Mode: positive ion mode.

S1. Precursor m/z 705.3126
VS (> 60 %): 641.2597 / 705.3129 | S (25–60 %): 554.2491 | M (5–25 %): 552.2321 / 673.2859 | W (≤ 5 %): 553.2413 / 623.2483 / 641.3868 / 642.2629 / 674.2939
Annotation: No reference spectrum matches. Formula candidates: C37H45N4O10+ 0.12. Neutral losses: CH4O to 673.2859. tR 2.4 min.

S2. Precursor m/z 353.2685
VS (> 60 %): 67.0537 [C5H7+] / 81.0696 [C6H9+] / 109.1011 [C8H13+] / 135.1170 [C10H15+] / 149.1316 [C11H17+] / 261.2203 [C18H29O+] | S (25–60 %): 83.0847 [C6H11+] / 93.0687 [C7H9+] / 95.0848 [C7H11+] / 107.0852 [C8H11+] / 133.1011 [C10H13+] / 147.1155 [C11H15+] / 161.1328 [C12H17+] / 243.2117 [C18H27+]
Annotation: A weak lead: MG 18:3, C21H36O4, [M+H]+. tR 2.5 min.

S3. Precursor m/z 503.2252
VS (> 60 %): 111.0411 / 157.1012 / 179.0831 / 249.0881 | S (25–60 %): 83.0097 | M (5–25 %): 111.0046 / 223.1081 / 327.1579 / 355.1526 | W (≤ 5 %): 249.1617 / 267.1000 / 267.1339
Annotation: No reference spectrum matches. Formula candidates: C25H36NaO9+ 0.18. Fragments with one fitting formula: 157.1012 C12H13+. tR 2.5 min.

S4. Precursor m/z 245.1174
VS (> 60 %): 157.1014 [C12H13+] | S (25–60 %): 142.0777 [C11H10+•] / 156.0921 [C12H12+•] / 171.1149 / 181.1010 [C14H13+] / 199.1112 [C14H15O+] / 227.1058 [C15H15O2+] | M (5–25 %): 105.0696 [C8H9+] / 119.0543 / 133.1008 [C10H13+] / 175.1113 [C12H15O+] / 189.1264 [C13H17O+] / 217.1216 [C14H17O2+] / 245.1151 [C15H17O3+ (precursor)]
Annotation: Ion C15H17O3+, likely [M+H]+ of C15H16O3; structure open. tR 2.5 min.

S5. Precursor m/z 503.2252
VS (> 60 %): 249.0876 [C15H14NaO2+] | S (25–60 %): 111.0411 [C4H8NaO2+] / 157.1005 [C12H13+] / 179.0830 | M (5–25 %): 83.0102 [C2H4NaO2+] / 111.0048 [C3H4NaO3+] / 131.0829 / 146.0243 / 250.0940 / 251.1671 / 267.1011 [C17H15O3+] / 267.1338 [C16H20NaO2+] / 327.1563 / 355.1503 [C19H24NaO5+]
Annotation: Ion formula probably C25H36NaO9+. This ion alone may not settle the call. tR 2.5 min.

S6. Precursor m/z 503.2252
VS (> 60 %): 157.1002 [C12H13+] | S (25–60 %): 142.0769 [C11H10+•] | M (5–25 %): 67.0534 [C5H7+] / 83.0081 / 93.0696 [C7H9+] / 153.0736 / 158.1040 / 171.1174 [C13H15+] / 232.0323 [C10H9NaO5+•] / 249.0806 / 319.1903 [C19H27O4+] / 336.1337 / 341.1899 / 350.1712
Annotation: Ion formula probably C25H36NaO9+. This ion alone may not settle the call. tR 2.5 min.

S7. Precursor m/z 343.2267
VS (> 60 %): 43.0176 [C2H3O+] / 95.0848 [C7H11+] | S (25–60 %): 41.0371 / 55.0527 / 67.0539 [C5H7+] / 79.0527 / 91.0533 [C7H7+] / 93.0689 [C7H9+] / 95.0486 [C6H7O+] / 105.0688 [C8H9+] / 129.0689 [C10H9+] / 130.0781 [C10H10+•] / 131.0850 [C10H11+] | M (5–25 %): 119.0835
Annotation: Ion C22H31O3+, likely [M+H]+ of C22H30O3; structure open. tR 2.5 min.
Candidates, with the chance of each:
  megestrol, CC(=O)C1(O)CCC2C3C=C(C)C4=CC(=O)CCC4(C)C3CCC21C as [M+H]+, p=36%
  6alpha-Methylpregn-4-ene-3,11,20-trione, CC(=O)C1CCC2C3CC(C)C4=CC(=O)CCC4(C)C3C(=O)CC12C as [M+H]+, p=26%
  CC(=O)C1CCC2C3CC(C)C4=CC(=O)CC(=O)C4(C)C3CCC12C as [M+H]+, p=11%
  Iloprost, CC#CCC(C)C(O)C=CC1C(O)CC2CC(=CCCCC(=O)O)CC21 as [M+H-H2O]+, p=8%
  CC(=O)C1C(C)CC2C3CC(=O)C4=CC(=O)CCC4(C)C3CCC21C as [M+H]+, p=6%
  other, p=13%

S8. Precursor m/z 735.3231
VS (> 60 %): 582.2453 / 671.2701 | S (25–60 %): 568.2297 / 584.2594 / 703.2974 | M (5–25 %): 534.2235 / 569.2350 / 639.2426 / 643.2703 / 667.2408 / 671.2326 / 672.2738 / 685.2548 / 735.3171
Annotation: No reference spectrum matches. Formula candidates: C38H47N4O11+ 0.12. Neutral losses: CH4O to 703.2974. tR 2.5 min.

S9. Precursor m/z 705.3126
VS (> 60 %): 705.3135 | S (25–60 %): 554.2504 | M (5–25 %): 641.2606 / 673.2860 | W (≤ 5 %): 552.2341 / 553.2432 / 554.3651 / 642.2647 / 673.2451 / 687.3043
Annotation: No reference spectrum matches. Formula candidates: C38H49N4O5S2+ 0.19. Neutral losses: CH4O to 673.2860. tR 2.6 min.

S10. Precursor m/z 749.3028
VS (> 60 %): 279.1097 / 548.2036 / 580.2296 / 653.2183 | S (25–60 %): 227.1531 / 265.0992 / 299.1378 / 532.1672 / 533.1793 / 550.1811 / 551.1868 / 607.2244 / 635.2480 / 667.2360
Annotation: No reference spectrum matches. Formula candidates: C39H49N4O7S2+ 0.23. tR 2.6 min.

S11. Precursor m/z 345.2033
VS (> 60 %): 43.0534 [C3H7+] / 57.0690 [C4H9+] | S (25–60 %): 67.0542 [C5H7+] / 71.0859 [C5H11+] / 81.0682 / 93.0353 / 95.0836 / 119.0824 / 125.0952 [C8H13O+] / 135.1180 / 157.0908 / 168.0898 / 183.0694 / 210.0444
Annotation: Ion formula probably C19H30NaO4+. This ion alone may not settle the call. tR 2.6 min.

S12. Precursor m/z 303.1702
VS (> 60 %): 271.1442 [C16H19N2O2+] | S (25–60 %): 256.1207 [C15H16N2O2+•] / 257.1269 [C15H17N2O2+] | M (5–25 %): 154.0846 / 212.1056 [C14H14NO+] / 214.1218 [C14H16NO+] / 227.0825 / 228.0887 / 228.1348 / 240.1246 [C15H16N2O+•] / 241.0973 [C14H13N2O2+] / 242.1038 / 255.1141 [C15H15N2O2+] / 272.1497
Annotation: Ion C17H23N2O3+, likely [M+H]+ of C17H22N2O3; structure open. tR 2.6 min.
Candidates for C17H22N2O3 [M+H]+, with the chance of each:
  Emivirine, CCOCn1c(Cc2ccccc2)c(C(C)C)c(=O)[nH]c1=O, p=7%
  CCCc1c(C=NO)c(=O)oc2cc(N(CC)CC)ccc12, p=3%
  other, p=90%

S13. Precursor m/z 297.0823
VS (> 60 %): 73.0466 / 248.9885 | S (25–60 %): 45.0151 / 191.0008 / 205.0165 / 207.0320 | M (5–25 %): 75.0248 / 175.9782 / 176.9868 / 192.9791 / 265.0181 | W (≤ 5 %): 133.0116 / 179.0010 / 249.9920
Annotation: Likely siloxane background ion. tR 2.6 min.

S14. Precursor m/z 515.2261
VS (> 60 %): 111.0413 [C4H8NaO2+] / 249.0887 | S (25–60 %): 83.0101 [C2H4NaO2+] / 157.1008 [C12H13+] / 179.0826 | M (5–25 %): 111.0047 [C3H4NaO3+] / 267.0989 / 327.1555 [C18H24NaO4+] / 355.1515 | W (≤ 5 %): 239.1036 [C14H16NaO2+] / 250.0920 / 267.1344
Annotation: Ion C26H36NaO9+, likely [M+Na]+ of C26H36O9; structure open. This ion alone may not settle the call. tR 2.7 min.

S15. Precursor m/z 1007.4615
VS (> 60 %): 327.1566 / 515.2257 | S (25–60 %): 355.1518 | M (5–25 %): 111.0413 [C4H8NaO2+] / 179.0828 / 249.0885 / 267.0987 [C15H16NaO3+] / 267.1351 [C16H20NaO2+] / 415.1728
Annotation: Ion formula probably C52H72NaO18+. tR 2.7 min.

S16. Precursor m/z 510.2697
VS (> 60 %): 245.1172 [C15H17O3+] | M (5–25 %): 157.1010 [C12H13+] / 171.1163 [C13H15+] / 227.1055 [C15H15O2+] | W (≤ 5 %): 156.0923 / 217.1215 [C14H17O2+] / 246.1204
Annotation: Ion C26H40NO9+, likely [M+NH4]+ of C26H36O9; structure open. tR 2.7 min.

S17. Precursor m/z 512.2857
VS (> 60 %): 157.1011 [C12H13+] | S (25–60 %): 133.1008 [C10H13+] / 142.0778 [C11H10+•] / 156.0929 [C12H12+•] / 171.1166 [C13H15+] | M (5–25 %): 43.0172 [C2H3O+] / 129.0693 [C10H9+] / 131.0847 [C10H11+] / 145.1010 [C11H13+] / 181.1009 [C14H13+] / 189.1276 [C13H17O+] / 199.1113 [C14H15O+] / 227.1063 [C15H15O2+] / 245.1176 [C15H17O3+]
Annotation: Ion C26H42NO9+, likely [M+NH4]+ of C26H38O9; structure open. tR 2.8 min.

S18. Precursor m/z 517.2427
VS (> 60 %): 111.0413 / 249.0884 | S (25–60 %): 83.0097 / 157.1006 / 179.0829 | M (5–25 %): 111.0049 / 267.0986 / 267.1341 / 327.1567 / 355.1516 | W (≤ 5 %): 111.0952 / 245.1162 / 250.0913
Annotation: Ion formula probably C28H37O9+. This scan alone may not settle the call. Much of the strong signal is not assigned to this ion. tR 2.8 min.

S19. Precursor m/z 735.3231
VS (> 60 %): 536.2021 [C28H30N3O8+] / 552.2359 / 639.2449 [C35H35N4O8+] | S (25–60 %): 458.1725 / 520.2076 [C28H30N3O7+] / 537.2108 [C30H33O9+] / 551.2264 [C31H35O9+] / 597.2340 | M (5–25 %): 287.1389 [C16H19N2O3+] / 479.2086 / 508.2089 / 553.2413 / 579.2245 / 671.2737 [C36H39N4O9+]
Annotation: Ion formula probably C38H47N4O11+. This ion alone may not settle the call. tR 2.8 min.

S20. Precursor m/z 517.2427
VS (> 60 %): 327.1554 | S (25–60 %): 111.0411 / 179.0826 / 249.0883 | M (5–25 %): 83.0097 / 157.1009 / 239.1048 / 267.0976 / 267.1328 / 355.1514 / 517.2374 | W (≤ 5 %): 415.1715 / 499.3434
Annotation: Ion formula probably C28H37O9+. This scan alone may not settle the call. Much of the strong signal is not assigned to this ion. tR 2.9 min.

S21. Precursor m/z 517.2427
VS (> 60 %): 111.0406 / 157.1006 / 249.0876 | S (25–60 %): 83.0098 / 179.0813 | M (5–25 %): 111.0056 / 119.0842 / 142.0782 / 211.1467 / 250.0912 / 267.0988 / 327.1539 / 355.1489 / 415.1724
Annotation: Ion formula probably C28H37O9+. This scan alone may not settle the call. Much of the strong signal is not assigned to this ion. tR 2.9 min.

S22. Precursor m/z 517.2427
VS (> 60 %): 157.1000 [C12H13+] | S (25–60 %): 142.0764 [C11H10+•] | M (5–25 %): 55.0540 [C4H7+] / 67.0534 [C5H7+] / 71.0490 [C4H7O+] / 81.0313 [C3H6NaO+] / 83.0102 [C2H4NaO2+] / 83.0474 [C3H8NaO+] / 93.0695 [C7H9+] / 109.1018 [C8H13+] / 111.0425 [C4H8NaO2+] / 137.0961 [C9H13O+] / 155.0841 [C12H11+] / 249.0872 [C15H14NaO2+]
Annotation: Ion C26H38NaO9+, likely [M+Na]+ of C26H38O9; structure open. Class: Prenol lipids. This ion alone may not settle the call. tR 2.9 min.

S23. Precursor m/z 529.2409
VS (> 60 %): 157.1010 [C12H13+] | S (25–60 %): 142.0777 [C11H10+•] | M (5–25 %): 83.0098 [C2H4NaO2+] / 123.0413 [C5H8NaO2+] / 129.0697 [C10H9+] / 249.0890 | W (≤ 5 %): 115.0540 [C9H7+] / 141.0698 / 157.1483 / 158.1032
Annotation: Ion C27H38NaO9+, likely [M+Na]+ of C27H38O9; structure open. This scan alone may not settle the call. tR 2.9 min.
Candidates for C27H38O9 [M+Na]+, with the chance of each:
  CC=C(C)C(=O)OC1C=C(C)C2C3OC(=O)C(C)(O)C3C(OC(=O)C(C)CC)CC(C)(OC(C)=O)C12, p=10%
  CC=C(C)C(=O)OC1CC2C(=C1C)C1OC(=O)C(C)(O)C1C(OC(=O)C(C)CC)CC2(C)OC(C)=O, p=4%
  other, p=86%

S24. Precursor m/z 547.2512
VS (> 60 %): 387.1786 / 547.2517 [C27H40NaO10+ (precursor)] | M (5–25 %): 111.0413 [C4H8NaO2+] / 125.0206 [C4H6NaO3+] / 179.0843 [C14H11+] / 281.1158 / 299.1253 / 388.1810 / 447.2004 / 487.2296 [C25H36NaO8+] | W (≤ 5 %): 249.0896 / 399.1810
Annotation: Ion C27H40NaO10+, likely [M+Na]+ of C27H40O10; structure open. tR 2.9 min.

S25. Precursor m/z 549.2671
VS (> 60 %): 387.1787 [C20H28NaO6+] | S (25–60 %): 125.0206 [C4H6NaO3+] / 299.1256 | M (5–25 %): 111.0412 [C4H8NaO2+] / 157.1007 [C12H13+] / 179.0826 / 249.0882 / 388.1817 / 489.2459 | W (≤ 5 %): 197.0939 / 281.1151 / 387.2761 / 401.1932
Annotation: Ion formula probably C27H42NaO10+. tR 2.9 min.

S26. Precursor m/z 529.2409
VS (> 60 %): 123.0413 [C5H8NaO2+] / 249.0879 [C15H14NaO2+] | S (25–60 %): 83.0100 [C2H4NaO2+] / 125.0570 [C5H10NaO2+] / 157.1006 [C12H13+] / 179.0829 | M (5–25 %): 111.0042 [C3H4NaO3+] / 250.0906 / 267.0989 / 367.1513 [C20H24NaO5+] | W (≤ 5 %): 142.0761 / 239.1046 / 339.1562 / 341.1697 [C19H26NaO4+]
Annotation: Ion formula probably C27H38NaO9+. tR 3.0 min.
Candidates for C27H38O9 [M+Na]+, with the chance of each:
  CC=C(C)C(=O)OC1C=C(C)C2C3OC(=O)C(C)(O)C3C(OC(=O)C(C)CC)CC(C)(OC(C)=O)C12, p=21%
  other, p=79%

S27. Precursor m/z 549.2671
VS (> 60 %): 387.1788 [C20H28NaO6+] / 549.2659 [C27H42NaO10+ (precursor)] | S (25–60 %): 125.0208 [C4H6NaO3+] | M (5–25 %): 111.0413 [C4H8NaO2+] / 179.0829 / 218.1205 / 299.1286 [C18H19O4+] / 359.1454 [C18H24NaO6+] / 388.1789 / 447.1999 / 489.2453 [C25H38NaO8+] / 531.3667 | W (≤ 5 %): 241.1246 / 447.1610 [C21H28NaO9+]
Annotation: Ion formula probably C27H42NaO10+. tR 3.0 min.

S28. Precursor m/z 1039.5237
VS (> 60 %): 341.1724 / 531.2565 | M (5–25 %): 125.0570 [C5H10NaO2+] / 179.0822 / 249.0880 [C15H14NaO2+] / 267.0985 [C15H16NaO3+] / 281.1505 [C17H22NaO2+] / 369.1665 / 429.1882 | W (≤ 5 %): 342.1736 / 532.2590
Annotation: Ion formula C54H80NaO18+; adduct and structure open. tR 3.0 min.

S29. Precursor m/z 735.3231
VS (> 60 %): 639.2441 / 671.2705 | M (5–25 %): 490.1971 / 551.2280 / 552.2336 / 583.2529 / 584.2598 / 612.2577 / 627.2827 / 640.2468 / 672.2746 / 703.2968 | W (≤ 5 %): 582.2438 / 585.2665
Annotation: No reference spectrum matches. Formula candidates: C39H51N4O6S2+ 0.23. tR 3.1 min.

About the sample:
Organism: Thapsia garganica
Preparation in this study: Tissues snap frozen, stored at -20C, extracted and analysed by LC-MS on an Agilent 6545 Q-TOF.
Dataset: Thapsia Chemical Defense
Keywords: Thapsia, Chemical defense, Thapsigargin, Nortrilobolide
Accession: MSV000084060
